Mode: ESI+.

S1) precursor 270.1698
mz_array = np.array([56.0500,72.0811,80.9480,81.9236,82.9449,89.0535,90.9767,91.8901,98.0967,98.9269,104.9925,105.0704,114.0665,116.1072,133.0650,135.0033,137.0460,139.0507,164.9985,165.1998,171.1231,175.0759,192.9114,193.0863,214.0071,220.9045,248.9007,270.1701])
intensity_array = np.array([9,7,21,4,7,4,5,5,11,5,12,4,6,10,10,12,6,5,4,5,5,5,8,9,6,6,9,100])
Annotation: Low-mass fragments fit 116.1072 C6H14NO+, 105.0704 C8H9+, 98.0967 C6H12N+, 72.0811 C4H10N+, 56.0500 C3H6N+. RT 28 s.

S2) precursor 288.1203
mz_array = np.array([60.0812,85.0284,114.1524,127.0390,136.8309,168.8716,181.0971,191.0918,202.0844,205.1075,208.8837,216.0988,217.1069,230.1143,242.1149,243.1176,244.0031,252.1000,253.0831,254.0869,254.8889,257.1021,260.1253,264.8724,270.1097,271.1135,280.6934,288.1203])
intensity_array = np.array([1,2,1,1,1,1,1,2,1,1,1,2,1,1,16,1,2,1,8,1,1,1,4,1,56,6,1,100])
ann = ["","","","","","","","","","","","","","","C13H17NNaO2+ loss of CH2O2","","","","","","","","C13H19NNaO3+ loss of CO","","C14H17NNaO3+ loss of H2O","","","C14H19NNaO4+ (precursor)"]
Annotation: Tentative composition C14H19NNaO4+. This scan alone may not settle the call. RT 30 s.

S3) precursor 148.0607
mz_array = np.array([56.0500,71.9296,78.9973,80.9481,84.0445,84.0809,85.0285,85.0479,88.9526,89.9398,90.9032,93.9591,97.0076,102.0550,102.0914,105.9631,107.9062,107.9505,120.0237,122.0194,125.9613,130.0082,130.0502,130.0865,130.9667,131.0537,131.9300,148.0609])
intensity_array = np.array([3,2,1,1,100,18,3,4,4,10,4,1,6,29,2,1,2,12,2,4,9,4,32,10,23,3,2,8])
ann = ["","","","","C4H6NO+ loss of CH2O2 + H2O","","","","","","","","","C4H8NO2+ loss of CH2O2","","","","","","","","","C5H8NO3+ loss of H2O","","","","","C5H10NO4+ (precursor)"]
Annotation: [M+H]+ of C5H9NO4, probably glutamic acid, NC(CCC(=O)O)C(=O)O. Likely class: Carboxylic acids and derivatives. This scan alone may not settle the call. RT 46 s.
Candidates for C5H9NO4 [M+H]+, with the chance of each: glutamic acid, NC(CCC(=O)O)C(=O)O (89%); none of these (11%)

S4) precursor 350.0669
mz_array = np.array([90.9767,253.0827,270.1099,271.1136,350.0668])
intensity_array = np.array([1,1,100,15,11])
ann = ["","","C12H12N7O+ loss of SO3","","C12H12N7O4S+ (precursor)"]
Annotation: Tentative composition C12H12N7O4S+. This scan alone may not settle the call. RT 117 s.
Candidates for C12H11N7O4S [M+H]+, with the chance of each: Hydroxytriamterene sulfate, Nc1nc(N)c2nc(-c3ccc(OS(=O)(=O)O)cc3)c(N)nc2n1 (25%); Nc1nc(N)c2nc(-c3cccc(OS(=O)(=O)O)c3)c(N)nc2n1 (in silico) (4%); none of these (71%)

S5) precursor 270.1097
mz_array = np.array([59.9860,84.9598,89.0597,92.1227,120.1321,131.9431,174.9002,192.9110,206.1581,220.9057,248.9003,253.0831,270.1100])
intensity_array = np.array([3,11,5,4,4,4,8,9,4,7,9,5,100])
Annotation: Tentative composition C14H17NNaO3+. This ion alone may not settle the call. RT 120 s.

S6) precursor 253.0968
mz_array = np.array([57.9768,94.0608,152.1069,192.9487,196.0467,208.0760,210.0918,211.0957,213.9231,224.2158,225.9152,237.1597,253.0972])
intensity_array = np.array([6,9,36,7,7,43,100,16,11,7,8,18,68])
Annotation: Losses from the precursor: HNCO to 210.0918, CH3NO to 208.0760. RT 124 s.

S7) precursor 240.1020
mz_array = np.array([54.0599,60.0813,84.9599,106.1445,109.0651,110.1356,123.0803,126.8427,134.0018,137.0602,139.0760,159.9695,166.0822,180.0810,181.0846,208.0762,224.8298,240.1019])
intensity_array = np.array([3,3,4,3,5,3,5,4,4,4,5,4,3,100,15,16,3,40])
ann = ["","","","","C7H9O+ loss of C8H5NO","","","","","","","","","C13H10N+ loss of C2H4O2","","C14H10NO+ loss of CH4O","","C15H14NO2+ (precursor)"]
Annotation: Ion C15H14NO2+, likely [M+H]+ of C15H13NO2; structure open. RT 150 s.
Candidates for C15H13NO2 [M+H]+, with the chance of each: Hydroxyacetylaminofluorene, CC(=O)N(O)c1ccc2c(c1)Cc1ccccc1-2 (32%); none of these (68%)

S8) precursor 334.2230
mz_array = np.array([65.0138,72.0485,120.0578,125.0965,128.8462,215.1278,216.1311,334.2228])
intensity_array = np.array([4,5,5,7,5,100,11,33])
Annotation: Low-mass fragments fit 125.0965 C8H13O+. Candidate ion formulas, none certain: C16H32NO6+, score 0.42. RT 154 s.

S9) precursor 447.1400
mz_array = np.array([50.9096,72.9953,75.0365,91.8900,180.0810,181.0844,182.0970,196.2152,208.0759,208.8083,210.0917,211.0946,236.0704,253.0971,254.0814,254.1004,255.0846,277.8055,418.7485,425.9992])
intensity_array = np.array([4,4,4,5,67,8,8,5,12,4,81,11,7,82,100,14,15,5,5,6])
ann = ["","","","","C13H10N+","","C13H12N+","","C14H10NO+","","C14H12NO+","","C15H10NO2+","C15H13N2O2+ loss of C6H10O7","C15H12NO3+ loss of C6H11NO6","","","","",""]
Annotation: Tentatively NC(=O)N1c2ccccc2C(O)C(OC2OC(C(=O)O)C(O)C(O)C2O)c2ccccc21 or a related isomer (C21H22N2O9, [M+H]+). RT 164 s.
Candidates for C21H22N2O9 [M+H]+, with the chance of each: NC(=O)N1c2ccccc2C(O)C(OC2OC(C(=O)O)C(O)C(O)C2O)c2ccccc21 (61%); none of these (39%)

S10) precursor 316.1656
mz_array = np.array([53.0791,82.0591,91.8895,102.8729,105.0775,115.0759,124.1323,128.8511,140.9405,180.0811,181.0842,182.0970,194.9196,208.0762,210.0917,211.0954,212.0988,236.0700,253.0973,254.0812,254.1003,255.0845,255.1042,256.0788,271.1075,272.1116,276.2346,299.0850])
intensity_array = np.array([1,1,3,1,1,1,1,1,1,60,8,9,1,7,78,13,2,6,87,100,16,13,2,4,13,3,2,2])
ann = ["","","","","","","","","","C13H10N+ loss of C4H12N2O3","","C13H12N+ loss of C4H10N2O3","","C14H10NO+ loss of C3H12N2O2","C14H12NO+ loss of C3H10N2O2","","","","C15H13N2O2+ loss of C2H9NO","","","","","","C15H15N2O3+ loss of C2H7N","","",""]
Annotation: Tentative composition C17H22N3O3+. This ion alone may not settle the call. RT 171 s.

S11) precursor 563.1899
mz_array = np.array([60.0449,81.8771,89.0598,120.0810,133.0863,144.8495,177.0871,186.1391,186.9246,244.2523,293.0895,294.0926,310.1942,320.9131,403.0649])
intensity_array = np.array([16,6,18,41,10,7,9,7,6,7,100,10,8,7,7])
ann = ["C2H6NO+","","","C8H10N+","","","C6H13N2O4+","","","","C15H14N2NaO3+","","","","C18H12N4NaO6+ loss of C12H16"]
Annotation: [2M+Na]+ of C15H14N2O3, probably 10,11-Dihydro-10,11-dihydroxycarbamazepine, NC(=O)N1c2ccccc2C(O)C(O)c2ccccc21. Likely class: Benzazepines. This ion alone may not settle the call. RT 172 s.

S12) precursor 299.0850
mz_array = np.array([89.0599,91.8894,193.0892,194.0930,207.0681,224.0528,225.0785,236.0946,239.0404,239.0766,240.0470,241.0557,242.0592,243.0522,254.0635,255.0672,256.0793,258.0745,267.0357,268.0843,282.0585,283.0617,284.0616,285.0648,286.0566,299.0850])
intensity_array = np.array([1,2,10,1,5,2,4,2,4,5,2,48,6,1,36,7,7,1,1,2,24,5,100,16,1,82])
ann = ["","","C14H11N+•","","","","","","","","","C14H11NOS+•","","","C15H12NOS+ loss of CH3NO","","C15H14NOS+ loss of HNCO","","","","C16H12NO2S+ loss of NH3","","C15H12N2O2S+•","","","C16H15N2O2S+ (precursor)"]
Annotation: Tentatively 2-methylsulfinylbenzo[b][1]benzazepine-11-carboxamide, CS(=O)c1ccc2c(c1)N(C(N)=O)c1ccccc1C=C2 or a related isomer (C16H14N2O2S, [M+H]+). RT 178 s.
Candidates for C16H14N2O2S [M+H]+, with the chance of each: 2-methylsulfinylbenzo[b][1]benzazepine-11-carboxamide, CS(=O)c1ccc2c(c1)N(C(N)=O)c1ccccc1C=C2 (41%); 3-methylsulfinylbenzo[b][1]benzazepine-11-carboxamide, CS(=O)c1ccc2c(c1)C=Cc1ccccc1N2C(N)=O (9%); none of these (50%)

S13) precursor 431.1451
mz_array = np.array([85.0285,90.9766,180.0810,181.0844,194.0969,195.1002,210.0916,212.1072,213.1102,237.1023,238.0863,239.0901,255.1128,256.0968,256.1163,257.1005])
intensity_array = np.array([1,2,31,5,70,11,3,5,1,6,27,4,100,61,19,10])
ann = ["","","C13H10N+","","C14H12N+","","","C14H14NO+","","C15H13N2O+ loss of C6H10O7","C15H12NO2+ loss of C6H11NO6","","C15H15N2O2+ loss of C6H8O6","C15H14NO3+ loss of C6H9NO5","",""]
Annotation: Likely NC(=O)N1c2ccccc2CC(OC2OC(C(=O)O)C(O)C(O)C2O)c2ccccc21 or a close isomer (C21H22N2O8, [M+H]+). Likely class: Benzazepines. RT 189 s.
Candidates for C21H22N2O8 [M+H]+, with the chance of each: NC(=O)N1c2ccccc2CC(OC2OC(C(=O)O)C(O)C(O)C2O)c2ccccc21 (75%); none of these (25%)

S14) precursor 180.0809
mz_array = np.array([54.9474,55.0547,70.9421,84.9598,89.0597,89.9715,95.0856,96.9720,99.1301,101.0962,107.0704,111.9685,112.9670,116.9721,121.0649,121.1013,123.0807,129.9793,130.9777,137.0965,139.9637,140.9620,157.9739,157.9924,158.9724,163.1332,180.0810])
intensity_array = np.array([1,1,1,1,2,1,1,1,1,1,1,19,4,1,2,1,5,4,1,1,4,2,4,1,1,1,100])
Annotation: The ion is C13H10N+. May be an in-source fragment. RT 192 s.

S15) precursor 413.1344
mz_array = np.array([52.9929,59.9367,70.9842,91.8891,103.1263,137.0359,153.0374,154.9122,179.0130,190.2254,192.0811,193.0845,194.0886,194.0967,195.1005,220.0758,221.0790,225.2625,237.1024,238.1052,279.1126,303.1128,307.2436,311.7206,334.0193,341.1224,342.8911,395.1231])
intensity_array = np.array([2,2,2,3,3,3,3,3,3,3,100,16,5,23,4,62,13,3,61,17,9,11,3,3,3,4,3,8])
ann = ["","","","","","","","","","","C14H10N+","","","C14H12N+","","C15H10NO+ loss of C6H11NO6","","","C15H13N2O+ loss of C6H8O6","","C17H15N2O2+ loss of C4H6O5","C19H15N2O2+ loss of C2H6O5","","","","","","C21H19N2O6+ loss of H2O"]
Annotation: [M+H]+ of C21H20N2O7; best candidate, uncertain: carbamazepine N-glucuronide, O=C(O)C1OC(NC(=O)N2c3ccccc3C=Cc3ccccc32)C(O)C(O)C1O. Likely class: Benzazepines. RT 193 s.
Candidates for C21H20N2O7 [M+H]+, with the chance of each: carbamazepine N-glucuronide, O=C(O)C1OC(NC(=O)N2c3ccccc3C=Cc3ccccc32)C(O)C(O)C1O (53%); O=C(O)C1OC(O)C(NC(=O)N2c3ccccc3C=Cc3ccccc32)C(O)C1O (in silico) (3%); none of these (44%)

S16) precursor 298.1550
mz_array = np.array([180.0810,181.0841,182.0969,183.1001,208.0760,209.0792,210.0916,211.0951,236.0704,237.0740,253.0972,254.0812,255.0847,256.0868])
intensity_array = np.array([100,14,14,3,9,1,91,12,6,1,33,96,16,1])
ann = ["C13H10N+ loss of C4H10N2O2","","C13H12N+ loss of C4H8N2O2","","C14H10NO+ loss of C3H10N2O","","C14H12NO+ loss of C3H8N2O","","","","C15H13N2O2+ loss of C2H7N","","",""]
Annotation: Tentative composition C17H20N3O2+. RT 194 s.

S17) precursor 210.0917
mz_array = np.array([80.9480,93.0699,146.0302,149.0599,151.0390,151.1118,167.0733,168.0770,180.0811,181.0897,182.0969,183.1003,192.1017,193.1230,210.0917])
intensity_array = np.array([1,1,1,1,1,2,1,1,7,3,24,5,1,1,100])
ann = ["","","","","","","","","C13H10N+ loss of CH2O","C13H11N+•","C13H12N+ loss of CO","","","","C14H12NO+ (precursor)"]
Annotation: Ion C14H12NO+, likely [M+H]+ of C14H11NO; structure open. RT 194 s.
Candidates for C14H11NO [M+H]+, with the chance of each: 9,10-dihydroacridine-9-carbaldehyde, O=CC1c2ccccc2Nc2ccccc21 (13%); 6,11-dihydrobenzo[b][1]benzazepin-5-one, O=C1Cc2ccccc2Nc2ccccc21 (3%); none of these (84%)

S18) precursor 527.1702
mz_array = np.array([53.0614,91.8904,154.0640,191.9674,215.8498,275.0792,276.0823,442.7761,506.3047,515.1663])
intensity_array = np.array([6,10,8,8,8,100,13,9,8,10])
ann = ["","","","","","C15H12N2NaO2+","","","",""]
Annotation: [2M+Na]+ of C15H12N2O2; best candidate, uncertain: Oxcarbazepine, NC(=O)N1c2ccccc2CC(=O)c2ccccc21. This ion alone may not settle the call. RT 194 s.

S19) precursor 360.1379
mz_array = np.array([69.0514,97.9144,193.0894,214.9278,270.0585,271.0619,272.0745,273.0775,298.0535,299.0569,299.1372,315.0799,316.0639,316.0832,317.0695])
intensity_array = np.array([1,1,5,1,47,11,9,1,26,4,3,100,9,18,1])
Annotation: Losses from the precursor: C2H7N to 315.0799. Candidate ion formulas, none certain: C18H22N3O3S+, score 0.56. If right, neutral C18H21N3O3S, [M+H]+. Under C18H22N3O3S+: fragments: 315.0799 C16H15N2O3S+, 272.0745 C15H14NO2S+, 270.0585 C15H12NO2S+, 193.0894 C8H17O3S+. RT 198 s.

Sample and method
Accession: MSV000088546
